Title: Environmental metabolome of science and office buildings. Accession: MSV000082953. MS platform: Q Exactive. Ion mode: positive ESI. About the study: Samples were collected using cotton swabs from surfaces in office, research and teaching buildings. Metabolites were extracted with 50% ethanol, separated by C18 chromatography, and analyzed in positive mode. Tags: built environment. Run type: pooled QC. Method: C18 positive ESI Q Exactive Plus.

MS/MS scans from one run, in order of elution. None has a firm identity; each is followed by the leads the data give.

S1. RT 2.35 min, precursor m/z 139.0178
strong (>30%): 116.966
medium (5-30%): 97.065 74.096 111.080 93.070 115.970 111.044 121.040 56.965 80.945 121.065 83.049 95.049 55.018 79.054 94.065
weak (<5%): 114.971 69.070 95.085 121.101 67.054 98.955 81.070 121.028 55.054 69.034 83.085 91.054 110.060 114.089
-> Not annotated.

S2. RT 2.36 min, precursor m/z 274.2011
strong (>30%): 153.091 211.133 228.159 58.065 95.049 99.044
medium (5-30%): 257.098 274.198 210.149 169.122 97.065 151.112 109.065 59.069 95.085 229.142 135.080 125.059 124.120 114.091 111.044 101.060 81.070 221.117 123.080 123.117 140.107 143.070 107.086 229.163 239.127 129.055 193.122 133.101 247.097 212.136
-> Tentative composition C14H28NO4+. A better scan would help confirm this. Confidence 0.76.
Peaks:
  81.070 C6H9+ (C8H19NO4 lost)
  95.049 C6H7O+ (C8H21NO3 lost)
  95.085 C7H11+ (C7H17NO4 lost)
  97.065 C6H9O+ (C8H19NO3 lost)
  99.044 C5H7O2+ (C9H21NO2 lost)
  101.060 C5H9O2+ (C9H19NO2 lost)
  107.086 C8H11+ (C6H17NO4 lost)
  109.065 C7H9O+ (C7H19NO3 lost)
  111.044 C6H7O2+ (C8H21NO2 lost)
  123.080 C8H11O+ (C6H17NO3 lost)
  123.117 C9H15+ (C5H13NO4 lost)
  125.059 C7H9O2+ (C7H19NO2 lost)
  129.055 C6H9O3+ (C8H19NO lost)
  133.101 C10H13+ (C4H15NO4 lost)
  135.080 C9H11O+ (C5H17NO3 lost)
  143.070 C7H11O3+ (C7H17NO lost)
  169.122 C10H17O2+ (C4H11NO2 lost)
  193.122 C12H17O2+ (C2H11NO2 lost)
  210.149 C12H20NO2+ (C2H8O2 lost)
  211.133 C12H19O3+ (C2H9NO lost)
  228.159 C12H22NO3+ (C2H6O lost)
  274.198 C14H28NO4+ (precursor)

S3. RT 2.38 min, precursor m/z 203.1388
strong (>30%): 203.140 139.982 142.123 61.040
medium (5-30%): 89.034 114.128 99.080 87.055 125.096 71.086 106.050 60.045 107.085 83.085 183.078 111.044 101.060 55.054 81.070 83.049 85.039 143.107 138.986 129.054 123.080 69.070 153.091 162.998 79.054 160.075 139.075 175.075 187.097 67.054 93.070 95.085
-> Tentative composition C9H19N2O3+. Confidence 0.81.
Peaks:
  55.054 C4H7+ (C5H12N2O3 lost)
  60.045 C2H6NO+ (C7H13NO2 lost)
  67.054 C5H7+ (C4H12N2O3 lost)
  69.070 C5H9+ (C4H10N2O3 lost)
  71.086 C5H11+ (C4H8N2O3 lost)
  79.054 C6H7+ (C3H12N2O3 lost)
  81.070 C6H9+ (C3H10N2O3 lost)
  83.049 C5H7O+ (C4H12N2O2 lost)
  83.085 C6H11+ (C3H8N2O3 lost)
  85.039 C3H5N2O+ (C6H14O2 lost)
  87.055 C3H7N2O+ (C6H12O2 lost)
  89.034 C2H5N2O2+ (C7H14O lost)
  93.070 C7H9+ (C2H10N2O3 lost)
  95.085 C7H11+ (C2H8N2O3 lost)
  99.080 C6H11O+ (C3H8N2O2 lost)
  101.060 C5H9O2+ (C4H10N2O lost)
  106.050 C3H8NO3+ (C6H11N lost)
  107.085 C8H11+ (CH8N2O3 lost)
  111.044 C6H7O2+ (C3H12N2O lost)
  114.128 C7H16N+ (C2H3NO3 lost)
  123.080 C8H11O+ (CH8N2O2 lost)
  125.096 C8H13O+ (CH6N2O2 lost)
  129.054 C6H9O3+ (C3H10N2 lost)
  139.075 C8H11O2+ (CH8N2O lost)
  142.123 C8H16NO+ (CH3NO2 lost)
  143.107 C8H15O2+ (CH4N2O lost)
  203.140 C9H19N2O3+ (precursor)

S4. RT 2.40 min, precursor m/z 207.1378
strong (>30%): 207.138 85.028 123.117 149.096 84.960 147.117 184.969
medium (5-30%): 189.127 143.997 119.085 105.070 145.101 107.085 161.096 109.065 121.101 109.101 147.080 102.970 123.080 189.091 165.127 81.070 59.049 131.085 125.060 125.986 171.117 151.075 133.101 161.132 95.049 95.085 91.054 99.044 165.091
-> C13H19O2+; most likely C13H18O2 as [M+H]+. No structure assigned. Confidence 0.88.
Peaks:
  59.049 C3H7O+ (C10H12O lost)
  81.070 C6H9+ (C7H10O2 lost)
  85.028 C4H5O2+ (C9H14 lost)
  91.054 C7H7+ (C6H12O2 lost)
  95.049 C6H7O+ (C7H12O lost)
  95.085 C7H11+ (C6H8O2 lost)
  99.044 C5H7O2+ (C8H12 lost)
  105.070 C8H9+ (C5H10O2 lost)
  107.085 C8H11+ (C5H8O2 lost)
  109.065 C7H9O+ (C6H10O lost)
  109.101 C8H13+ (C5H6O2 lost)
  119.085 C9H11+ (C4H8O2 lost)
  121.101 C9H13+ (C4H6O2 lost)
  123.080 C8H11O+ (C5H8O lost)
  123.117 C9H15+ (C4H4O2 lost)
  125.060 C7H9O2+ (C6H10 lost)
  131.085 C10H11+ (C3H8O2 lost)
  133.101 C10H13+ (C3H6O2 lost)
  145.101 C11H13+ (C2H6O2 lost)
  147.080 C10H11O+ (C3H8O lost)
  147.117 C11H15+ (C2H4O2 lost)
  149.096 C10H13O+ (C3H6O lost)
  151.075 C9H11O2+ (C4H8 lost)
  161.096 C11H13O+ (C2H6O lost)
  161.132 C12H17+ (CH2O2 lost)
  165.091 C10H13O2+ (C3H6 lost)
  165.127 C11H17O+ (C2H2O lost)
  171.117 C13H15+ (2 H2O lost)
  189.127 C13H17O+ (H2O lost)
  207.138 C13H19O2+ (precursor)

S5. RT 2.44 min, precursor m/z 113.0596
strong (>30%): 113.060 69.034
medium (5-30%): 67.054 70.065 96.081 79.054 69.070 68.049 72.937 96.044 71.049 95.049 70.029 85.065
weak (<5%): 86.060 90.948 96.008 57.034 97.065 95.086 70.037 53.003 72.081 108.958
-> Mass differences fit H2O to 95.049, C2H2O to 71.049, CO2 to 69.070, CH2O2 to 67.054. Small ions: 95.049 C6H7O+, 85.065 C5H9O+, 79.054 C6H7+, 71.049 C4H7O+, 70.029 C3H4NO+, 69.070 C5H9+, 69.034 C4H5O+, 68.049 C4H6N+, 67.054 C5H7+, 57.034 C3H5O+.

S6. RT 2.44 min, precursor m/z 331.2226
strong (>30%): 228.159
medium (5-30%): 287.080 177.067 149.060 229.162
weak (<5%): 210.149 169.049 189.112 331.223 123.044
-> Tentative formulas, best first: C16H31N2O5+ (69% of fragment height).

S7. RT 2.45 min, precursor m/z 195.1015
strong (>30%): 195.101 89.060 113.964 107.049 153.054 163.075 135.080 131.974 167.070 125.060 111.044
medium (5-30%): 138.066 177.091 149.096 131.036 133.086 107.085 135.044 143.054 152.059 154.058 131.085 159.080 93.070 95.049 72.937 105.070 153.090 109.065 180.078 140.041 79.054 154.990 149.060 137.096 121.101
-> C11H15O3+; most likely C11H14O3 as [M+H]+. No structure assigned. Confidence 0.86.
Peaks:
  79.054 C6H7+ (C5H8O3 lost)
  93.070 C7H9+ (C4H6O3 lost)
  95.049 C6H7O+ (C5H8O2 lost)
  105.070 C8H9+ (C3H6O3 lost)
  107.049 C7H7O+ (C4H8O2 lost)
  107.085 C8H11+ (C3H4O3 lost)
  109.065 C7H9O+ (C4H6O2 lost)
  111.044 C6H7O2+ (C5H8O lost)
  121.101 C9H13+ (C2H2O3 lost)
  125.060 C7H9O2+ (C4H6O lost)
  131.085 C10H11+ (CH2O2 + H2O lost)
  135.044 C8H7O2+ (C3H8O lost)
  135.080 C9H11O+ (C2H4O2 lost)
  137.096 C9H13O+ (C2H2O2 lost)
  149.060 C9H9O2+ (C2H6O lost)
  149.096 C10H13O+ (CH2O2 lost)
  153.054 C8H9O3+ (C3H6 lost)
  153.090 C9H13O2+ (C2H2O lost)
  159.080 C11H11O+ (2 H2O lost)
  163.075 C10H11O2+ (CH4O lost)
  167.070 C9H11O3+ (C2H4 lost)
  177.091 C11H13O2+ (H2O lost)
  180.078 C10H12O3+•
  195.101 C11H15O3+ (precursor)

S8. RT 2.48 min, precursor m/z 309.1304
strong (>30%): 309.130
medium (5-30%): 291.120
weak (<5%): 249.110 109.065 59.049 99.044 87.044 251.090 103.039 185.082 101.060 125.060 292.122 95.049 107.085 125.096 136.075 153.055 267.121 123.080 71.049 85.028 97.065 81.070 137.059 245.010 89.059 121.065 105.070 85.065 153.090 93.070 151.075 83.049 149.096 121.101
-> Tentative composition C14H22NaO6+. Confidence 0.88.
Peaks:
  59.049 C3H7O+
  71.049 C4H7O+
  81.070 C6H9+
  83.049 C5H7O+
  85.028 C4H5O2+
  85.065 C5H9O+
  87.044 C4H7O2+
  89.059 C4H9O2+
  93.070 C7H9+
  95.049 C6H7O+
  97.065 C6H9O+
  99.044 C5H7O2+
  101.060 C5H9O2+
  103.039 C4H7O3+
  105.070 C8H9+
  107.085 C8H11+
  109.065 C7H9O+
  121.065 C8H9O+ (C6H13NaO5 lost)
  121.101 C9H13+ (C5H9NaO6 lost)
  123.080 C8H11O+ (C6H11NaO5 lost)
  125.060 C7H9O2+ (C7H13NaO4 lost)
  125.096 C8H13O+ (C6H9NaO5 lost)
  137.059 C8H9O2+ (C6H13NaO4 lost)
  149.096 C10H13O+ (C4H9NaO5 lost)
  151.075 C9H11O2+ (C5H11NaO4 lost)
  153.055 C8H9O3+ (C6H13NaO3 lost)
  153.090 C9H13O2+ (C5H9NaO4 lost)
  249.110 C12H18NaO4+ (C2H4O2 lost)
  267.121 C12H20NaO5+ (C2H2O lost)
  291.120 C14H20NaO5+ (H2O lost)
  309.130 C14H22NaO6+ (precursor)

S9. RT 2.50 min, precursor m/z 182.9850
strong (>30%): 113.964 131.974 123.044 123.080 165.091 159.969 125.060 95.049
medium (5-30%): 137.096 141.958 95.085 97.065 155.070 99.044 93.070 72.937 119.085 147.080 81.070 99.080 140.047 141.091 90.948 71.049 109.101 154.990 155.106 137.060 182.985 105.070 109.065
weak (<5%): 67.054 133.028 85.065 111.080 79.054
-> Probably not a sample metabolite as such: iron adduct ion, FeC5H7N2O2+. A better scan would help confirm this. Confidence 0.92.

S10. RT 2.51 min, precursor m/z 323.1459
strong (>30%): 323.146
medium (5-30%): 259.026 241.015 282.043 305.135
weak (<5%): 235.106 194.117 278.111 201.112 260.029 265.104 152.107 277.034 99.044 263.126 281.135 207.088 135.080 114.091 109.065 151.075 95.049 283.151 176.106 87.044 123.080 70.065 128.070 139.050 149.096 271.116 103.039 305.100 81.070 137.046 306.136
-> Tentative composition C15H24NaO6+. A better scan would help confirm this.

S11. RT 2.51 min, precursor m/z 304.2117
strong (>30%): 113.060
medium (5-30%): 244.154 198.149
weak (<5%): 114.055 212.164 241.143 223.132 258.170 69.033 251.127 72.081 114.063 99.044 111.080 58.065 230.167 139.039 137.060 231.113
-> C15H30NO5+; most likely C15H26O5 as [M+NH4]+. No structure assigned. Confidence 0.80.
Peaks:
  113.060 C6H9O2+ (C9H21NO3 lost)
  198.149 C11H20NO2+ (C4H10O3 lost)
  212.164 C12H22NO2+ (C3H8O3 lost)
  223.132 C13H19O3+ (C2H11NO2 lost)
  241.143 C13H21O4+ (C2H9NO lost)
  244.154 C12H22NO4+ (C3H8O lost)

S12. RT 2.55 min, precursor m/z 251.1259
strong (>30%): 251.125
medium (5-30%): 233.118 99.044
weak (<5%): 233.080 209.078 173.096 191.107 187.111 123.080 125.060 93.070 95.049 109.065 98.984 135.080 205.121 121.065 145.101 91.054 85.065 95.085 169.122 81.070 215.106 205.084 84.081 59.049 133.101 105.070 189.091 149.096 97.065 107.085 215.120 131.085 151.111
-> Mass differences fit 2 H2O to 215.106, C3H6 to 209.078, CH2O2 to 205.121, CH2O2 + H2O to 187.111. Small ions: 169.122 C10H17O2+, 151.111 C10H15O+, 149.096 C10H13O+, 145.101 C11H13+, 135.080 C9H11O+, 133.101 C10H13+, 131.085 C10H11+, 125.060 C7H9O2+, 123.080 C8H11O+, 121.065 C8H9O+, 109.065 C7H9O+, 107.085 C8H11+, 105.070 C8H9+, 99.044 C5H7O2+, 97.065 C6H9O+, 95.085 C7H11+, 95.049 C6H7O+, 93.070 C7H9+, 91.054 C7H7+, 85.065 C5H9O+, 84.081 C5H10N+, 81.070 C6H9+, 59.049 C3H7O+. Possible markers: 91.054 (benzyl or tropylium), 84.081 (lysine or pipecolate immonium).

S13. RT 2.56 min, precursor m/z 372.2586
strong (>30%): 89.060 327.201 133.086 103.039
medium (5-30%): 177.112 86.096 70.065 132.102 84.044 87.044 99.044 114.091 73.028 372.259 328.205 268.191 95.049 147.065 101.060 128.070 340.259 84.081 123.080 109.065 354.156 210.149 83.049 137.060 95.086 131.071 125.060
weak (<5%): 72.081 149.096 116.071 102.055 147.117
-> Tentative composition C16H38NO8+. Confidence 0.51.
Peaks:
  73.028 C3H5O2+
  83.049 C5H7O+
  87.044 C4H7O2+
  89.060 C4H9O2+
  95.049 C6H7O+
  95.086 C7H11+
  99.044 C5H7O2+
  101.060 C5H9O2+
  103.039 C4H7O3+
  109.065 C7H9O+
  123.080 C8H11O+
  125.060 C7H9O2+
  131.071 C6H11O3+
  133.086 C6H13O3+
  137.060 C8H9O2+
  147.065 C6H11O4+
  177.112 C8H17O4+ (C8H21NO4 lost)
  268.191 C15H26NO3+ (CH12O5 lost)
  327.201 C14H31O8+ (C2H7N lost)
  372.259 C16H38NO8+ (precursor)

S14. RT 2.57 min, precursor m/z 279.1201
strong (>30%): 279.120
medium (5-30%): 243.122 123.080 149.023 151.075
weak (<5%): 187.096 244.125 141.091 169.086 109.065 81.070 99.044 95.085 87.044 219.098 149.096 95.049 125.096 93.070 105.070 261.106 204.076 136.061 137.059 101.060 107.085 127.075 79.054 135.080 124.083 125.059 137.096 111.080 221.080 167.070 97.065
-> C13H20NaO5+; most likely C13H20O5 as [M+Na]+. No structure assigned. Confidence 0.89.
Peaks:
  79.054 C6H7+
  81.070 C6H9+ (C7H11NaO5 lost)
  87.044 C4H7O2+ (C9H13NaO3 lost)
  93.070 C7H9+ (C6H11NaO5 lost)
  95.049 C6H7O+ (C7H13NaO4 lost)
  95.085 C7H11+ (C6H9NaO5 lost)
  97.065 C6H9O+ (C7H11NaO4 lost)
  99.044 C5H7O2+ (C8H13NaO3 lost)
  101.060 C5H9O2+ (C8H11NaO3 lost)
  105.070 C8H9+ (C5H11NaO5 lost)
  107.085 C8H11+ (C5H9NaO5 lost)
  109.065 C7H9O+ (C6H11NaO4 lost)
  111.080 C7H11O+ (C6H9NaO4 lost)
  123.080 C8H11O+ (C5H9NaO4 lost)
  125.059 C7H9O2+ (C6H11NaO3 lost)
  125.096 C8H13O+ (C5H7NaO4 lost)
  127.075 C7H11O2+ (C6H9NaO3 lost)
  135.080 C9H11O+ (C4H9NaO4 lost)
  137.059 C8H9O2+ (C5H11NaO3 lost)
  137.096 C9H13O+ (C4H7NaO4 lost)
  141.091 C8H13O2+ (C5H7NaO3 lost)
  149.023 C8H5O3+ (C5H15NaO2 lost)
  149.096 C10H13O+ (C3H7NaO4 lost)
  151.075 C9H11O2+ (C4H9NaO3 lost)
  167.070 C9H11O3+ (C4H9NaO2 lost)
  169.086 C9H13O3+ (C4H7NaO2 lost)
  187.096 C9H15O4+ (C4H5NaO lost)
  243.122 C12H19O5+ (CHNa lost)
  279.120 C13H20NaO5+ (precursor)

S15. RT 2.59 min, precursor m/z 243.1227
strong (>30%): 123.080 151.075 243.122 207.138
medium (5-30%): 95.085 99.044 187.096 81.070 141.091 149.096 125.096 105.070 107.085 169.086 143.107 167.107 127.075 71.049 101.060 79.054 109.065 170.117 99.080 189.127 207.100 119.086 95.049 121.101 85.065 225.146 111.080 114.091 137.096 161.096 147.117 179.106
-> C12H19O5+; most likely C12H18O5 as [M+H]+. No structure assigned. Confidence 0.85.
Peaks:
  71.049 C4H7O+ (C8H12O4 lost)
  79.054 C6H7+ (C6H12O5 lost)
  81.070 C6H9+ (C6H10O5 lost)
  85.065 C5H9O+ (C7H10O4 lost)
  95.049 C6H7O+ (C6H12O4 lost)
  95.085 C7H11+ (C5H8O5 lost)
  99.044 C5H7O2+ (C7H12O3 lost)
  99.080 C6H11O+ (C6H8O4 lost)
  101.060 C5H9O2+ (C7H10O3 lost)
  105.070 C8H9+ (C4H10O5 lost)
  107.085 C8H11+ (C4H8O5 lost)
  109.065 C7H9O+ (C5H10O4 lost)
  111.080 C7H11O+ (C5H8O4 lost)
  119.086 C9H11+ (C3H8O5 lost)
  121.101 C9H13+ (C3H6O5 lost)
  123.080 C8H11O+ (C4H8O4 lost)
  125.096 C8H13O+ (C4H6O4 lost)
  127.075 C7H11O2+ (C5H8O3 lost)
  137.096 C9H13O+ (C3H6O4 lost)
  141.091 C8H13O2+ (C4H6O3 lost)
  143.107 C8H15O2+ (C4H4O3 lost)
  147.117 C11H15+ (CH4O5 lost)
  149.096 C10H13O+ (C2H6O4 lost)
  151.075 C9H11O2+ (C3H8O3 lost)
  161.096 C11H13O+ (CH6O4 lost)
  167.107 C10H15O2+ (C2H4O3 lost)
  169.086 C9H13O3+ (C3H6O2 lost)
  179.106 C11H15O2+ (CH2O2 + H2O lost)
  187.096 C9H15O4+ (C3H4O lost)
  243.122 C12H19O5+ (precursor)

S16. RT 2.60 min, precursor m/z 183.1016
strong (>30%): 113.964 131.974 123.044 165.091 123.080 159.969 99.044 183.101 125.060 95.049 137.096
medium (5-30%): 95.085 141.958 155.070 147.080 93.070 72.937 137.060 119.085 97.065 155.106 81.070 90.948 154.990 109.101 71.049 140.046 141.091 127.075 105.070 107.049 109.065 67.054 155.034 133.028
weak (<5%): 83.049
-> C10H15O3+; most likely C10H14O3 as [M+H]+. No structure assigned. Confidence 0.80.
Peaks:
  67.054 C5H7+ (C5H8O3 lost)
  71.049 C4H7O+ (C6H8O2 lost)
  81.070 C6H9+ (C4H6O3 lost)
  83.049 C5H7O+ (C5H8O2 lost)
  93.070 C7H9+ (C3H6O3 lost)
  95.049 C6H7O+ (C4H8O2 lost)
  95.085 C7H11+ (C3H4O3 lost)
  97.065 C6H9O+ (C4H6O2 lost)
  99.044 C5H7O2+ (C5H8O lost)
  105.070 C8H9+ (C2H6O3 lost)
  107.049 C7H7O+ (C3H8O2 lost)
  109.065 C7H9O+ (C3H6O2 lost)
  109.101 C8H13+ (C2H2O3 lost)
  119.085 C9H11+ (CH2O2 + H2O lost)
  123.044 C7H7O2+ (C3H8O lost)
  123.080 C8H11O+ (C2H4O2 lost)
  125.060 C7H9O2+ (C3H6O lost)
  127.075 C7H11O2+ (C3H4O lost)
  137.060 C8H9O2+ (C2H6O lost)
  137.096 C9H13O+ (CH2O2 lost)
  141.091 C8H13O2+ (C2H2O lost)
  147.080 C10H11O+ (2 H2O lost)
  155.070 C8H11O3+ (C2H4 lost)
  155.106 C9H15O2+ (CO lost)
  165.091 C10H13O2+ (H2O lost)
  183.101 C10H15O3+ (precursor)
